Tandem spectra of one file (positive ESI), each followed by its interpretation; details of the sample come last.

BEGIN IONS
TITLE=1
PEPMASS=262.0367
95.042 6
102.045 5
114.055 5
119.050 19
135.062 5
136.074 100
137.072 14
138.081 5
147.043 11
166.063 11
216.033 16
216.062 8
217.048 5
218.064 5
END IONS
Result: Mass differences fit CH2O2 to 216.033. Ion C9H12NO6S+, likely [M+H]+ of C9H11NO6S; structure open. Retention time: 0.4 min.

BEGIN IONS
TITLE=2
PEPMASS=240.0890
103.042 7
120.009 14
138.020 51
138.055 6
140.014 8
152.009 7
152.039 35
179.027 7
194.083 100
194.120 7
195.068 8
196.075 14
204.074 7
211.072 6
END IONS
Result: Mass differences fit CH2O2 to 194.083. Ion C8H18NO5S+, likely [M+H]+ of C8H17NO5S; structure open. Likely class: Carboxylic acids and derivatives. Retention time: 0.4 min.
Possible structures for C8H17NO5S [M+H]+ (probability): CC(C)CC(NCCS(=O)(=O)O)C(=O)O 22% | not listed 78%

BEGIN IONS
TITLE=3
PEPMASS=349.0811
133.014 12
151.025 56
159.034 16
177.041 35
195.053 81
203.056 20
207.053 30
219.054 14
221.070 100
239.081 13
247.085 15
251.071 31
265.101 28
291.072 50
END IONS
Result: Reads as metal adduct ion. Retention time: 2.3 min.

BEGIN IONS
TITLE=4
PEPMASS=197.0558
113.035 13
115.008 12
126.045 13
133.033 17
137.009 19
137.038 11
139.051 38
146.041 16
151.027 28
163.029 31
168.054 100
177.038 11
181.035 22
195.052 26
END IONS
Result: Best ion formula, uncertain: C11H10NaO2+. Another ion of the same compound would help confirm this. Some main peaks are unassigned, so the spectrum may be mixed. Retention time: 2.6 min.

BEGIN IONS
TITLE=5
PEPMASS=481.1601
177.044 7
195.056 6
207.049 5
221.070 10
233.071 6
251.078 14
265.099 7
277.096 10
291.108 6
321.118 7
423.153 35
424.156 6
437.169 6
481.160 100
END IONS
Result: Reads as metal adduct ion. Retention time: 3.0 min.

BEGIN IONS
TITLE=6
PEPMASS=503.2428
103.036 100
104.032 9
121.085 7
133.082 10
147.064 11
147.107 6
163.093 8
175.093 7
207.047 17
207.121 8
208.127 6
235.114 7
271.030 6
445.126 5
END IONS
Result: Composition C26H40NaO6S+; not identified further. Another ion of the same compound would help confirm this. Retention time: 3.0 min.

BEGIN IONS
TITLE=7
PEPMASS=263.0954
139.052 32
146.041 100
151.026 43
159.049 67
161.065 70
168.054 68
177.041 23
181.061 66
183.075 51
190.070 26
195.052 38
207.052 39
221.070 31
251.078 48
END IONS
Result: Not annotated. Retention time: 3.1 min.

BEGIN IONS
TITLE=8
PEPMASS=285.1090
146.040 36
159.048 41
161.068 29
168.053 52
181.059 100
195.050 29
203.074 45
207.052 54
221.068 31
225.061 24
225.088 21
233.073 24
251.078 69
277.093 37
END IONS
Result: Mass differences fit C2H4O2 to 225.088. Composition C15H18NaO4+; not identified further. Another ion of the same compound would help confirm this. Some main peaks are unassigned, so the spectrum may be mixed. Retention time: 3.2 min.

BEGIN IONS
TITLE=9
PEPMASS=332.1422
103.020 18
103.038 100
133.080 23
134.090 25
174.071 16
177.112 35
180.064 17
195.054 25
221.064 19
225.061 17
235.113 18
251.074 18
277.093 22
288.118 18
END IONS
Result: Ion C17H19FN3O3+, likely [M+H]+ of C17H18FN3O3; structure open. Likely class: Quinolines and derivatives. This scan alone may not settle the call. Retention time: 3.4 min.

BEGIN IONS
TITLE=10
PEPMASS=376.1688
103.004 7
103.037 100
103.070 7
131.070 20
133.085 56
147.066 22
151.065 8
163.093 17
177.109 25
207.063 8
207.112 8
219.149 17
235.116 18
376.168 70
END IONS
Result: Fragments with one fitting formula: 103.037 C4H7O3+. Retention time: 3.5 min.

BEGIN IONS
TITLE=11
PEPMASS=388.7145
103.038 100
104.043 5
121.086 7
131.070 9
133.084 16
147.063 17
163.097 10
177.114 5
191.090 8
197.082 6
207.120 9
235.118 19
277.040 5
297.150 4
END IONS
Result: Fragments with one fitting formula: 121.086 C5H13O3+, 103.038 C4H7O3+. Retention time: 3.5 min.

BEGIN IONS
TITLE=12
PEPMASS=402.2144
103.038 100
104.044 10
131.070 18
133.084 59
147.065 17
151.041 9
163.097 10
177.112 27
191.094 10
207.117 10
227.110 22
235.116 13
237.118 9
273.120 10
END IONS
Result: Fragments with one fitting formula: 103.038 C4H7O3+. Retention time: 3.6 min.

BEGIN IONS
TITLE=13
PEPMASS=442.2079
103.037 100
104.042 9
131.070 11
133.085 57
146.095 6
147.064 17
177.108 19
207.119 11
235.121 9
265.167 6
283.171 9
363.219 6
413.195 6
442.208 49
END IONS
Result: Best ion formula, uncertain: C24H29N2O6+. The selected precursor is its M+1 isotope peak. Retention time: 3.7 min.

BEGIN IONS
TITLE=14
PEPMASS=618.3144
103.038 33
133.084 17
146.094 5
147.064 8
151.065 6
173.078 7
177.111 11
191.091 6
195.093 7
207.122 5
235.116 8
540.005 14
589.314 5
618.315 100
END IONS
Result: Fragments with one fitting formula: 103.038 C4H7O3+. Retention time: 4.0 min.

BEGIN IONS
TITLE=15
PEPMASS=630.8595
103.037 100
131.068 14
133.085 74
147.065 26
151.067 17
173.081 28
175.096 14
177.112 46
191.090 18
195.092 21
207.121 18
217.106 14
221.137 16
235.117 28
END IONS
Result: Fragments with one fitting formula: 103.037 C4H7O3+. Retention time: 4.0 min.

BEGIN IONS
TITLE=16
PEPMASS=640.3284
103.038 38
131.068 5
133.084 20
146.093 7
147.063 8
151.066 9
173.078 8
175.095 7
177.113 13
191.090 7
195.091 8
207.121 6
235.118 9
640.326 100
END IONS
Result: Fragments with one fitting formula: 103.038 C4H7O3+. Retention time: 4.0 min.

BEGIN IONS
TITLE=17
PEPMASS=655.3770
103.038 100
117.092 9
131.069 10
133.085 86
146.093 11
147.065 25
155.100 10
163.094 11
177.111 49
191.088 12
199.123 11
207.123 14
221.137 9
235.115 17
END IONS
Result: Fragments with one fitting formula: 103.038 C4H7O3+. Retention time: 4.0 min.

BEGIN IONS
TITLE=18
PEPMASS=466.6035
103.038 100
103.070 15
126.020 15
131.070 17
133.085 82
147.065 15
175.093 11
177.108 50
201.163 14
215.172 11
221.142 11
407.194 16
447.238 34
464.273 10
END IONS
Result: Fragments with one fitting formula: 103.038 C4H7O3+. Retention time: 4.1 min.

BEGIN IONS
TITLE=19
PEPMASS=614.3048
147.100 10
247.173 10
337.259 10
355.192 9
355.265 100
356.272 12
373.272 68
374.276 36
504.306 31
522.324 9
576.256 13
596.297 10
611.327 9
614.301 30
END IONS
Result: Not annotated. Retention time: 4.9 min.

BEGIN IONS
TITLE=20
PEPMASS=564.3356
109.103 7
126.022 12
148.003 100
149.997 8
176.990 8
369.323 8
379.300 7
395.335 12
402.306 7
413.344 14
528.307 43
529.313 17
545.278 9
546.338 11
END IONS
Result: Ion C29H51NNaO6S+, likely [M+Na]+ of C29H51NO6S; structure open. This scan alone may not settle the call. Retention time: 5.1 min.
Possible structures for C29H51NO6S [M+Na]+ (probability): 3alpha,7alpha-dihydroxy-5beta-cholestan-26-oyl taurine, CC(CCCC(C)C1CCC2C3C(O)CC4CC(O)CCC4(C)C3CCC12C)C(=O)NCCS(=O)(=O)O 29% | CC(CCCCCC(=O)NCCS(=O)(=O)O)C1CCC2C3CCC4CC(O)CCC4(C)C3CC(O)C12C (in silico) 3% | not listed 68%

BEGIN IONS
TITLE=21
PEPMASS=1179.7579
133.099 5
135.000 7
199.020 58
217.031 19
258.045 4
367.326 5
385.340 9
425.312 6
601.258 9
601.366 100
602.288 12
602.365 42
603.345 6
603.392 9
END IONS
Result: Composition C66H108NaO16+; not identified further. Another ion of the same compound would help confirm this. Some main peaks are unassigned, so the spectrum may be mixed. Retention time: 6.6 min.

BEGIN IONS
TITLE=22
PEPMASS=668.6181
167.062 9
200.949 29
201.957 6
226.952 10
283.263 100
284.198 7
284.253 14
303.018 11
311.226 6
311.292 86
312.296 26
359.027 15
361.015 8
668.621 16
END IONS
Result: Best ion formula, uncertain: C41H82NO5+. Retention time: 8.6 min.

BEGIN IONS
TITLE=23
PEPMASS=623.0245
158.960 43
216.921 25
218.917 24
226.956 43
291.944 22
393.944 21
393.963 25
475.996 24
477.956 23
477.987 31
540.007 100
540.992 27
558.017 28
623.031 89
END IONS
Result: Reads as inorganic or metal-containing ion. This scan alone may not settle the call. Retention time: 9.1 min.

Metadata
Source given for the study: animalia
Mass spectrometer: maXis
Preparation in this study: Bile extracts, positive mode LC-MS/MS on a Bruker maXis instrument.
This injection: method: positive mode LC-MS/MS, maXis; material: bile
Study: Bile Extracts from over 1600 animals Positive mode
Keywords: Bile Acids, Animals, Bile Salts
